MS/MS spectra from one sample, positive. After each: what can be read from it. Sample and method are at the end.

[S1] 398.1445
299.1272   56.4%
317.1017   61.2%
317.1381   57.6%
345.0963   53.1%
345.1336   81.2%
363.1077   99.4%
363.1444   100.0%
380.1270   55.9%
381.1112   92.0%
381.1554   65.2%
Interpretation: Ion formula C18H24NO9+; adduct and structure open. Confidence 0.95. tR 3.6 min.
Assigned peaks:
- 363.1077 C18H19O8+ (H2O + NH3 lost)
- 345.0963 C18H17O7+ (2 H2O + NH3 lost)
- 317.1017 C17H17O6+ (CH7NO3 lost)

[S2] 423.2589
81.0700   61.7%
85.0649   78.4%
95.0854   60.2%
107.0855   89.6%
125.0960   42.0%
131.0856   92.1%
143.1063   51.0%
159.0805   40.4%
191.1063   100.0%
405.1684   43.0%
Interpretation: Ion formula probably C20H39O9+. Confidence 0.75. tR 3.7 min.
Assigned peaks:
- 191.1063 C12H15O2+
- 159.0805 C11H11O+
- 143.1063 C8H15O2+
- 131.0856 C10H11+
- 125.0960 C8H13O+
- 107.0855 C8H11+
- 95.0854 C7H11+
- 85.0649 C5H9O+
- 81.0700 C6H9+

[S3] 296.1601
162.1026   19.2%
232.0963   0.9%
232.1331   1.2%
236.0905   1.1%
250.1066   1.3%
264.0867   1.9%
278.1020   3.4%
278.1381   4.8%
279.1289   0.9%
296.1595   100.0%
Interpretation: Ion C14H22N3O4+, likely [M+H]+ of C14H21N3O4; structure open. A better scan would help confirm this. Confidence 0.70. tR 3.6 min.
Assigned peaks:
- 296.1595 C14H22N3O4+ (precursor)
- 250.1066 C13H16NO4+ (CH6N2 lost)
- 232.0963 C13H14NO3+ (CH8N2O lost)
- 162.1026 C9H12N3+ (C5H10O4 lost)
Ranked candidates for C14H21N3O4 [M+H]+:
- Cc1cc2nc(N)n(CC(O)C(O)C(O)CO)c2cc1C (in silico), p=16%
- something else, p=84%

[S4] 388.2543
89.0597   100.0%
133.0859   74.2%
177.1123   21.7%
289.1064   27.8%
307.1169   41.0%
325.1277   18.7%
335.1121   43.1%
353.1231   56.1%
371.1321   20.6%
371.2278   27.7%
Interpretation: Ion formula probably C16H38NO9+. A better scan would help confirm this. Some main peaks are unassigned, so the spectrum may be mixed. tR 3.6 min.

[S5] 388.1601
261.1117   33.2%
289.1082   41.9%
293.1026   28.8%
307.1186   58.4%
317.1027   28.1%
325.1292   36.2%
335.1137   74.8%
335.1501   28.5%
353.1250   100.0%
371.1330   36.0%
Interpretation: Ion C17H26NO9+, likely [M+NH4]+ of C17H22O9; structure open. Confidence 0.97. tR 3.7 min.
Assigned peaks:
- 371.1330 C17H23O9+ (NH3 lost)
- 335.1137 C17H19O7+ (2 H2O + NH3 lost)
- 325.1292 C16H21O7+ (CH5NO2 lost)
- 317.1027 C17H17O6+ (H9NO3 lost)
- 307.1186 C16H19O6+ (CH7NO3 lost)
- 293.1026 C15H17O6+ (C2H9NO3 lost)
- 289.1082 C16H17O5+ (CH9NO4 lost)
- 261.1117 C15H17O4+ (C2H9NO5 lost)

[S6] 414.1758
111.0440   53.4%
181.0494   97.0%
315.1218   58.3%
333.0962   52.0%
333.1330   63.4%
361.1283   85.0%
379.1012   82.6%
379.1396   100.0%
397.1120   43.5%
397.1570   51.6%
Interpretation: Precursor loses H2O + NH3 to 379.1396. By mass alone: 111.0440 C6H7O2+. Ranked ion formulas (unconfirmed): C19H28NO9+ (75% of fragment height). tR 3.5 min.

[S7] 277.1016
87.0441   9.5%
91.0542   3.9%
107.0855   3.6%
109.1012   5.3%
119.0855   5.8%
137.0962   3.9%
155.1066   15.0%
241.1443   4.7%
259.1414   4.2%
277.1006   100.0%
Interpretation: Ion formula probably C14H17N2O2S+. Confidence 0.56. tR 3.6 min.
Assigned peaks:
- 277.1006 C14H17N2O2S+ (precursor)
- 137.0962 C9H13O+ (C5H4N2OS lost)
- 119.0855 C9H11+ (C5H6N2O2S lost)
- 109.1012 C8H13+ (C6H4N2O2S lost)
- 107.0855 C8H11+ (C6H6N2O2S lost)
- 91.0542 C7H7+ (C7H10N2O2S lost)
- 87.0441 C4H7O2+ (C10H10N2S lost)

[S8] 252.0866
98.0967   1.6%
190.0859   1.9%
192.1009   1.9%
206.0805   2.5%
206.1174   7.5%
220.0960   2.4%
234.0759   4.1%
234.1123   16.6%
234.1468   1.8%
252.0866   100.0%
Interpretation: Precursor loses H2O to 234.0759, CH2O2 to 206.0805. By mass alone: 98.0967 C6H12N+. tR 3.6 min.

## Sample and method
Source given for the study: environmental samples
Instrument: Q Exactive
Extract: solid phase extraction (PPL), methanol
Material: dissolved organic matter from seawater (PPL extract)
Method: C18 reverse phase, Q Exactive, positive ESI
Title: Lab ETNP 2017 and 2018
Tags: DOM, marine metabolomes
Repository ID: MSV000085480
